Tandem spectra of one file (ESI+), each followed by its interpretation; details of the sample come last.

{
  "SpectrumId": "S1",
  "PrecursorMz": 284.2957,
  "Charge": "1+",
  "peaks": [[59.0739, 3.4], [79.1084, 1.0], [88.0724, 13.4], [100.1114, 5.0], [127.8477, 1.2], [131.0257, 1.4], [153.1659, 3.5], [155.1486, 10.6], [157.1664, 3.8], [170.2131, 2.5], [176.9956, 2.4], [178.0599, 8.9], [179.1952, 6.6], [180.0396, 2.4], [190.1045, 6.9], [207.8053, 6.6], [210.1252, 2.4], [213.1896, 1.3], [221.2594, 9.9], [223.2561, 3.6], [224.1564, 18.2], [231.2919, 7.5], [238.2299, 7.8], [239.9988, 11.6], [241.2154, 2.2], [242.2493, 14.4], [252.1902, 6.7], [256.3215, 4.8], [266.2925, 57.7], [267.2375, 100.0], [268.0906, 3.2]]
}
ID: Tentative composition C18H38NO+. Some main peaks are unassigned, so the spectrum may be mixed. tR 32.4 min.

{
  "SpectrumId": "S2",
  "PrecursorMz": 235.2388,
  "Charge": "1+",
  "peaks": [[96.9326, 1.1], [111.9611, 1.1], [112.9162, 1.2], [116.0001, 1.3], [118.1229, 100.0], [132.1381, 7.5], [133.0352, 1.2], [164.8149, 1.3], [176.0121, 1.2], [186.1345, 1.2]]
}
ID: Tentative composition C12H31N2O2+. tR 33.3 min.
Annotated peaks: m/z 118.1229 C6H16NO+ (loss of C6H15NO); m/z 132.1381 C7H18NO+ (loss of C5H13NO)

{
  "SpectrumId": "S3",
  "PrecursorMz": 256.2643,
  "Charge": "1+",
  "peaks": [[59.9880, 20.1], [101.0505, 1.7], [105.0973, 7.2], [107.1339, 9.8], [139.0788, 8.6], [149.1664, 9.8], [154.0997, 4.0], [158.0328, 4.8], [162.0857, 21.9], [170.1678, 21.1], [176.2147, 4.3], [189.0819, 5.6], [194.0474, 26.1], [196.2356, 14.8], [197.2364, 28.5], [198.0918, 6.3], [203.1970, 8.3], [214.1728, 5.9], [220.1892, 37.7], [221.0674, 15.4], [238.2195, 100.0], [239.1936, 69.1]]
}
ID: Tentative composition C16H34NO+. A better scan would help confirm this. Some main peaks are unassigned, so the spectrum may be mixed. tR 32.7 min.

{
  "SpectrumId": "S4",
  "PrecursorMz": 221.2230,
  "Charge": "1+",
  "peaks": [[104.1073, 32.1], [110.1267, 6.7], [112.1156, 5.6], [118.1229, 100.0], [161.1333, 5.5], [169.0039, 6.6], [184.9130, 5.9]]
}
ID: Fragments with one fitting formula: 118.1229 C6H16NO+, 104.1073 C5H14NO+. tR 33.2 min.

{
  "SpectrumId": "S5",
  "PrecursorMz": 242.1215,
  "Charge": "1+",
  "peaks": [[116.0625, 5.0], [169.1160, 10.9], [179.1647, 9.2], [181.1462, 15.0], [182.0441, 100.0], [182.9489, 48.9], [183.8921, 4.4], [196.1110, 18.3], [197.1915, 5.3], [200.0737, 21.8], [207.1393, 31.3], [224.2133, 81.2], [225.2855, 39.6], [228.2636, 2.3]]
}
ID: Tentative composition C12H20NO2S+. Some main peaks are unassigned, so the spectrum may be mixed. tR 32.3 min.

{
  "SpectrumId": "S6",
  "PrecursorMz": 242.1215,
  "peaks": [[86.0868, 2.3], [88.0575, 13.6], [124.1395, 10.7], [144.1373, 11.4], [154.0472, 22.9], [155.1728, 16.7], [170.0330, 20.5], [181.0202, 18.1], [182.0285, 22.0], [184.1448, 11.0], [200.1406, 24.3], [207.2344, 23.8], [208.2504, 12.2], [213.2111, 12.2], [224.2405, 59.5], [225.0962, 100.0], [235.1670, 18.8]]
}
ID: Tentative composition C12H20NO2S+. Some main peaks are unassigned, so the spectrum may be mixed. tR 33.0 min.

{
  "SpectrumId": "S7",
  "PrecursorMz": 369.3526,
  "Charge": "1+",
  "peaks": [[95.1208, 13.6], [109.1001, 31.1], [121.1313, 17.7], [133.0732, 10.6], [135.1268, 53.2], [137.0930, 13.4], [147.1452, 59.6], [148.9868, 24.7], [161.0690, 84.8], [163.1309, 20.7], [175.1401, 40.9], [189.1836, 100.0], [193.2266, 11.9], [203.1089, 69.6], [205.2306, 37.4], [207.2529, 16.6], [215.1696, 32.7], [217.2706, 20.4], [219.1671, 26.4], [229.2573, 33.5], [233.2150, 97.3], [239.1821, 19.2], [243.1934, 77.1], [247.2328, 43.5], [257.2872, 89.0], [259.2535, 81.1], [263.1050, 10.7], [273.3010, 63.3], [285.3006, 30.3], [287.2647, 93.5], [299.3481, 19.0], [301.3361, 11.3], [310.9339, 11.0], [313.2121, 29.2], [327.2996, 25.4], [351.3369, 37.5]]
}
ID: Ion formula C27H45+; adduct and structure open. A better scan would help confirm this. Some main peaks are unassigned, so the spectrum may be mixed. tR 32.2 min.

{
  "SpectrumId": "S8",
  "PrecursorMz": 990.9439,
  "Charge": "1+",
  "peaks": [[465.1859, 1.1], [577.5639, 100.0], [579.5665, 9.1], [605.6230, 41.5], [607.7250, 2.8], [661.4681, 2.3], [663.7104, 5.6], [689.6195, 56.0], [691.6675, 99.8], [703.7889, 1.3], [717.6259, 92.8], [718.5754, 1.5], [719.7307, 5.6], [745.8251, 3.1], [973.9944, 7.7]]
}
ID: Tentative composition C63H124NO6+. tR 32.0 min.

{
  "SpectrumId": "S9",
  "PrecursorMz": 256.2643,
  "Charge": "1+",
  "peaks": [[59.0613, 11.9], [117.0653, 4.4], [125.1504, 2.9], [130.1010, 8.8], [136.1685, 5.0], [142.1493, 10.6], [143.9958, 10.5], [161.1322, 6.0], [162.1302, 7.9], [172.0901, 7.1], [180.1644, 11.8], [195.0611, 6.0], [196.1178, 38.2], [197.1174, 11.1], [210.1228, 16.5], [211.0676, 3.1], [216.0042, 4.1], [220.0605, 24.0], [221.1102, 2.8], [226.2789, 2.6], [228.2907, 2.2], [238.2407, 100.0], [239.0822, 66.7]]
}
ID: Tentative composition C16H34NO+. A better scan would help confirm this. Some main peaks are unassigned, so the spectrum may be mixed. tR 33.2 min.

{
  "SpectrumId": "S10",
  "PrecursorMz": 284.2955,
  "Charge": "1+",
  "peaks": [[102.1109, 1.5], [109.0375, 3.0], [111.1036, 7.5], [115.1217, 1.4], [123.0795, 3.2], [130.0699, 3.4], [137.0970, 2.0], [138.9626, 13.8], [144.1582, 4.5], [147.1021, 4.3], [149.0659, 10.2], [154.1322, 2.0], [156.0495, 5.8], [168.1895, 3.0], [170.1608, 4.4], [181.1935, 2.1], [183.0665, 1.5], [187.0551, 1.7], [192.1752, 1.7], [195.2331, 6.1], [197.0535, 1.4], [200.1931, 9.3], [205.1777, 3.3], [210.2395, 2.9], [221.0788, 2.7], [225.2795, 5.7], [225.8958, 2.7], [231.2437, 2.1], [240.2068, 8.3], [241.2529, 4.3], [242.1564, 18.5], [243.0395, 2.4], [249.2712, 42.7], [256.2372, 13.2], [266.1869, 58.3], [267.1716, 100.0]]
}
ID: Tentative composition C18H38NO+. Some main peaks are unassigned, so the spectrum may be mixed. tR 32.7 min.

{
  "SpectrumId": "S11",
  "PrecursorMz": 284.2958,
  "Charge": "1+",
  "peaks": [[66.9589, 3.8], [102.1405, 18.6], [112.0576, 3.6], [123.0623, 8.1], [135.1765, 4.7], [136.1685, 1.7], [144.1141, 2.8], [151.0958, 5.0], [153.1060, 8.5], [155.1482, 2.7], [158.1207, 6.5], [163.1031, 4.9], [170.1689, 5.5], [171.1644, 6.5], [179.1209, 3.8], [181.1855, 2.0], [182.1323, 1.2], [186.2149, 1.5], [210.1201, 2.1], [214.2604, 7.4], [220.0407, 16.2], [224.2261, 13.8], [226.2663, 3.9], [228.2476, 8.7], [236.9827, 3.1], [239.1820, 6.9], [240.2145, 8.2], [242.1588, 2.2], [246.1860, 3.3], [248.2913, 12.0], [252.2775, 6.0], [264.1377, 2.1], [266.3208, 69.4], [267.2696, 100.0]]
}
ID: Tentative composition C18H38NO+. Some main peaks are unassigned, so the spectrum may be mixed. tR 33.1 min.

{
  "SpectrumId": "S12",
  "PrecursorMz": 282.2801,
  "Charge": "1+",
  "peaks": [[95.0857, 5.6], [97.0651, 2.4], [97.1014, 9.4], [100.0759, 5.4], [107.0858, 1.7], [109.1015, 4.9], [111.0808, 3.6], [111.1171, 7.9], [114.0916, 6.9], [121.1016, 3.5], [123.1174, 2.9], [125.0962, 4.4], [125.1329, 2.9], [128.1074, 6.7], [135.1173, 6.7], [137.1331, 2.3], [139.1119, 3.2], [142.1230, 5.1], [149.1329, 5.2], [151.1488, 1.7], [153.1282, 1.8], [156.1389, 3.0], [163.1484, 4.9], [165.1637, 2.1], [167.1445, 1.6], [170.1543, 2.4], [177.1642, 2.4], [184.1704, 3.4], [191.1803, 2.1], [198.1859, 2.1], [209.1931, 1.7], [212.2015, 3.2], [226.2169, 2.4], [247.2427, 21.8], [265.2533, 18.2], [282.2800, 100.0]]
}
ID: A weak lead: FA 18:1 amide, C18H35NO, [M+H]+. tR 33.3 min.
Annotated peaks: m/z 95.0857 C7H11+ (loss of C11H25NO); m/z 97.0651 C6H9O+ (loss of C12H27N); m/z 97.1014 C7H13+ (loss of C11H23NO); m/z 100.0759 C5H10NO+ (loss of C13H26); m/z 107.0858 C8H11+ (loss of C10H25NO); m/z 109.1015 C8H13+ (loss of C10H23NO); m/z 111.0808 C7H11O+ (loss of C11H25N); m/z 111.1171 C8H15+ (loss of C10H21NO); m/z 114.0916 C6H12NO+ (loss of C12H24); m/z 121.1016 C9H13+ (loss of C9H23NO); m/z 123.1174 C9H15+ (loss of C9H21NO); m/z 125.0962 C8H13O+ (loss of C10H23N); m/z 125.1329 C9H17+ (loss of C9H19NO); m/z 128.1074 C7H14NO+ (loss of C11H22); m/z 135.1173 C10H15+ (loss of C8H21NO); m/z 137.1331 C10H17+ (loss of C8H19NO); m/z 139.1119 C9H15O+ (loss of C9H21N); m/z 142.1230 C8H16NO+ (loss of C10H20); m/z 149.1329 C11H17+ (loss of C7H19NO); m/z 151.1488 C11H19+ (loss of C7H17NO); m/z 153.1282 C10H17O+ (loss of C8H19N); m/z 156.1389 C9H18NO+ (loss of C9H18); m/z 165.1637 C12H21+ (loss of C6H15NO); m/z 167.1445 C11H19O+ (loss of C7H17N); m/z 170.1543 C10H20NO+ (loss of C8H16); m/z 184.1704 C11H22NO+ (loss of C7H14); m/z 198.1859 C12H24NO+ (loss of C6H12); m/z 212.2015 C13H26NO+ (loss of C5H10); m/z 226.2169 C14H28NO+ (loss of C4H8); m/z 247.2427 C18H31+ (loss of H2O + NH3); m/z 265.2533 C18H33O+ (loss of NH3); m/z 282.2800 C18H36NO+ (precursor)

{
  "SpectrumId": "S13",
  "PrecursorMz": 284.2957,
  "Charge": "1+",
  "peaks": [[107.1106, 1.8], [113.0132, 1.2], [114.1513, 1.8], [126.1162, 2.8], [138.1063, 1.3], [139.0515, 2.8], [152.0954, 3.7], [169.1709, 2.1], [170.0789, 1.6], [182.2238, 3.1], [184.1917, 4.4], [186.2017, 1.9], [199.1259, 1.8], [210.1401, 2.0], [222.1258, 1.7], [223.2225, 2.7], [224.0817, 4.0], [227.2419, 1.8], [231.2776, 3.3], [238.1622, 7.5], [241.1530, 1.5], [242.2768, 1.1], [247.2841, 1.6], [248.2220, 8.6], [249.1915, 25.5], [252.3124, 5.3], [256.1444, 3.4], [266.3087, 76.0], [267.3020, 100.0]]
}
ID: Tentative composition C18H38NO+. Some main peaks are unassigned, so the spectrum may be mixed. tR 33.5 min.

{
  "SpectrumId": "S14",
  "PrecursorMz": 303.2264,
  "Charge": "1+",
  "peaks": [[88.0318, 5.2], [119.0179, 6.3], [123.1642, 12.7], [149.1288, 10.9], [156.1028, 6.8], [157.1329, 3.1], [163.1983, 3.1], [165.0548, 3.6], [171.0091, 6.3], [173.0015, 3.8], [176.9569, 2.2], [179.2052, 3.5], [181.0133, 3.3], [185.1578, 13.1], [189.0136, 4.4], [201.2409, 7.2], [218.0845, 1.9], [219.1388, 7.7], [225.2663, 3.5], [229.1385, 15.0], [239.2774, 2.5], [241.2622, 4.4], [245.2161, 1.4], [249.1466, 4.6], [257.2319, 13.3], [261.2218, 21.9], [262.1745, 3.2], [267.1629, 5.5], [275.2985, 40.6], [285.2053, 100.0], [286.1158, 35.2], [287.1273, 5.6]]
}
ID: Fragments with one fitting formula: 149.1288 C6H17N2O2+. tR 32.5 min.

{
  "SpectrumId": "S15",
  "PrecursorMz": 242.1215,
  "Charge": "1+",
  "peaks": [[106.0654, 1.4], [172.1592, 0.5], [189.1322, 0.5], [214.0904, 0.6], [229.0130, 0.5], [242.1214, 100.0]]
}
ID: C12H20NO2S+; most likely C12H19NO2S as [M+H]+. No structure assigned. A better scan would help confirm this. tR 33.5 min.
Annotated peaks: m/z 106.0654 C7H8N+ (loss of C5H12O2S); m/z 214.0904 C10H16NO2S+ (loss of C2H4); m/z 242.1214 C12H20NO2S+ (precursor)

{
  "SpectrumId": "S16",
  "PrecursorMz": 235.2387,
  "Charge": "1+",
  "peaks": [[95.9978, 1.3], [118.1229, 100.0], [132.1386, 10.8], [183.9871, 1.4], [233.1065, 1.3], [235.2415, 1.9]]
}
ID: Tentative composition C12H31N2O2+. tR 32.7 min.
Annotated peaks: m/z 118.1229 C6H16NO+ (loss of C6H15NO); m/z 132.1386 C7H18NO+ (loss of C5H13NO); m/z 235.2415 C12H31N2O2+ (precursor)

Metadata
Sample origin: Homo sapiens
MS platform: LTQ Orbitrap Velos
Preparation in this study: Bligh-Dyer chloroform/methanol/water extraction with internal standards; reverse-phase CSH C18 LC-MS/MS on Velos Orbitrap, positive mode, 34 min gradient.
Material: cells
Treatment: mock infection
Strain: HEK293T-ACE2
Dataset: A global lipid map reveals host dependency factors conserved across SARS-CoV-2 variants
Tags: SARS-CoV-2, coronavirus, COVID-19, lipidomics, triacylglycerol, lipid droplets
